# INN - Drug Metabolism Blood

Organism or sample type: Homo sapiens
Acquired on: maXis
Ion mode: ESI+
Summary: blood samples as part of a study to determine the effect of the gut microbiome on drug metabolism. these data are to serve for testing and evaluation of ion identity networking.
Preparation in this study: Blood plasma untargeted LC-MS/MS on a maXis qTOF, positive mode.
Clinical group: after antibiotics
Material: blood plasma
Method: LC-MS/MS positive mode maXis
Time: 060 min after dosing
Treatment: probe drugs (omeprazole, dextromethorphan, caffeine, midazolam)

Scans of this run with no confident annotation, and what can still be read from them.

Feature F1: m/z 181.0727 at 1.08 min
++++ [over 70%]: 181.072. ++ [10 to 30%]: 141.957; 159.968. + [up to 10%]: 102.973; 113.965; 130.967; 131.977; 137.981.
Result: Likely inorganic or metal-containing ion. (p = 0.80)

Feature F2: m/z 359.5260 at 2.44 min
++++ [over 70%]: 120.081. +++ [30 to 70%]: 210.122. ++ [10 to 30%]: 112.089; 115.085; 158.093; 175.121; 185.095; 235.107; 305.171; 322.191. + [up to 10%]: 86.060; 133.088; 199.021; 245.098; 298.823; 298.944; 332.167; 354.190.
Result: Fragments with one fitting formula: 115.085 C5H11N2O+, 86.060 C4H8NO+. No formula scored well. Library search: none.

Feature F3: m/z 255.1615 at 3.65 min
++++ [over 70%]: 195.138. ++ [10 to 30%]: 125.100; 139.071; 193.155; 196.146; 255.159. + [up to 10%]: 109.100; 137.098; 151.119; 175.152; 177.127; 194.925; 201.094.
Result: C14H23O4+; most likely C14H22O4 as [M+H]+. No structure assigned. A better scan would help confirm this. (p = 0.72).
Annotated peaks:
255.159 precursor
195.138 C12H19O2+ (loss of C2H4O2)
177.127 C12H17O+ (loss of C2H6O3)
109.100 C8H13+ (loss of C6H10O4)

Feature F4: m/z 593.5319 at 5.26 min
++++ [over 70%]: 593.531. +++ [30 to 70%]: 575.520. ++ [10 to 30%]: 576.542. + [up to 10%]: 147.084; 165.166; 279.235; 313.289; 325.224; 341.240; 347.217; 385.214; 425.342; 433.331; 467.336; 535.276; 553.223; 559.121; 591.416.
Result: Precursor loses H2O to 575.520. Fragments with one fitting formula: 165.166 C12H21+. No formula scored well. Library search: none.

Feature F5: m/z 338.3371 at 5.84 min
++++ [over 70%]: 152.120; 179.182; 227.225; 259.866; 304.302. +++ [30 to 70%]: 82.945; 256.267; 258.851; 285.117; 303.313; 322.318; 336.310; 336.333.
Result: Tentative composition C22H42NO+. What was isolated is the M+2 isotope of that ion.

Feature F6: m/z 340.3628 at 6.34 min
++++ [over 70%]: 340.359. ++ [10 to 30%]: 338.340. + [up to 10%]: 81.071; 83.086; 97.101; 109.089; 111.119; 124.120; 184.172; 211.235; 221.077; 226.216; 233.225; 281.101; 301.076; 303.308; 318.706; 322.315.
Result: Fragments with one fitting formula: 97.101 C7H13+, 83.086 C6H11+, 81.071 C6H9+. No formula scored well. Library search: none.

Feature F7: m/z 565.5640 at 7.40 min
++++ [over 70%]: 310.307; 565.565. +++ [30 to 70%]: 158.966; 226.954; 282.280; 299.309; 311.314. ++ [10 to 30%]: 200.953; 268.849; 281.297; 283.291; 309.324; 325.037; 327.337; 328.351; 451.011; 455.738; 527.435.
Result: Ion formula C36H73N2O2+; adduct and structure open. A better scan would help confirm this.
